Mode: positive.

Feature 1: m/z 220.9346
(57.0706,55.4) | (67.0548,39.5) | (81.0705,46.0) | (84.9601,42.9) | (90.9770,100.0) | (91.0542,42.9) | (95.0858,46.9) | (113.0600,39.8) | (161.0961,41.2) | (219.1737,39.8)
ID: No confident match or formula. Eluted at 0.5 min.

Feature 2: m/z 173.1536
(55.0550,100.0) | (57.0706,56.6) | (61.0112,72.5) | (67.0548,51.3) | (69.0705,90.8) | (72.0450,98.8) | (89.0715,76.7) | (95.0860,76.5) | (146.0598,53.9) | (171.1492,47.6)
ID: By mass alone: 69.0705 C5H9+, 57.0706 C4H9+, 55.0550 C4H7+. Eluted at 0.1 min.

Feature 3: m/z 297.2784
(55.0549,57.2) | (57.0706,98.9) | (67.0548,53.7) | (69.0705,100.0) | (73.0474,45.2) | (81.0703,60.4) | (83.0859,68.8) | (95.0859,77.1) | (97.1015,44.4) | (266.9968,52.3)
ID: Tentatively the lipid FA 18:1 methyl ester (C19H36O2, [M+H]+). Eluted at 0.1 min.
Annotated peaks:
55.0549 C4H7+
57.0706 C4H9+
67.0548 C5H7+
69.0705 C5H9+
81.0703 C6H9+
83.0859 C6H11+
95.0859 C7H11+
97.1015 C7H13+

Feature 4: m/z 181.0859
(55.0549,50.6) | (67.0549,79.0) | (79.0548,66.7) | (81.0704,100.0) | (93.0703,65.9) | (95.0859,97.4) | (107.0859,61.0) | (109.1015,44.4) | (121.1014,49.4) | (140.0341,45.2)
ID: Mass differences fit C2H2O3 to 107.0859, C3H2O3 to 95.0859. By mass alone: 121.1014 C9H13+, 109.1015 C8H13+, 107.0859 C8H11+, 95.0859 C7H11+, 93.0703 C7H9+, 81.0704 C6H9+, 79.0548 C6H7+, 67.0549 C5H7+, 55.0549 C4H7+. Eluted at 0.1 min.

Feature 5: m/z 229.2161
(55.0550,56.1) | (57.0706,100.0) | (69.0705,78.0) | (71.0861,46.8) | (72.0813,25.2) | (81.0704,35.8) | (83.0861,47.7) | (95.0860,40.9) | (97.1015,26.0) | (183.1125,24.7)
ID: By mass alone: 97.1015 C7H13+, 83.0861 C6H11+, 71.0861 C5H11+, 69.0705 C5H9+, 57.0706 C4H9+, 55.0550 C4H7+. Eluted at 0.1 min.

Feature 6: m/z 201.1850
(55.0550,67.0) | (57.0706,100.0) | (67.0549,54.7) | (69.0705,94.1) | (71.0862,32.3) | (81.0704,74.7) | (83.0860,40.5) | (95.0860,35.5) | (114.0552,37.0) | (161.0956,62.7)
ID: By mass alone: 83.0860 C6H11+, 71.0862 C5H11+, 69.0705 C5H9+, 57.0706 C4H9+, 55.0550 C4H7+. Eluted at 0.1 min.

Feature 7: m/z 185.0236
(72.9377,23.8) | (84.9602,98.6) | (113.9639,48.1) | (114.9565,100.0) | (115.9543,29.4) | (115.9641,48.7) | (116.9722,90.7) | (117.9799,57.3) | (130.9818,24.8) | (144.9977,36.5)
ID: Reads as inorganic or metal-containing ion. Eluted at 0.4 min.

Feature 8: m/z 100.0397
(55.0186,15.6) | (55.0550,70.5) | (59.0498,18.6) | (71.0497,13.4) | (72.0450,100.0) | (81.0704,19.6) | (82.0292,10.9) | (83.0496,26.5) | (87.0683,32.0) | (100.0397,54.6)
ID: Ion formula C4H6NO2+; adduct and structure open. Eluted at 0.2 min.

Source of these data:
Mass spectrometer: Q Exactive
Study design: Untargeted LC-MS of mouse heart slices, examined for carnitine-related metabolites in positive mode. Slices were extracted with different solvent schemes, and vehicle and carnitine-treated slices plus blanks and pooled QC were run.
Method: C8 column, positive mode, Q Exactive
Run type: blank
Study: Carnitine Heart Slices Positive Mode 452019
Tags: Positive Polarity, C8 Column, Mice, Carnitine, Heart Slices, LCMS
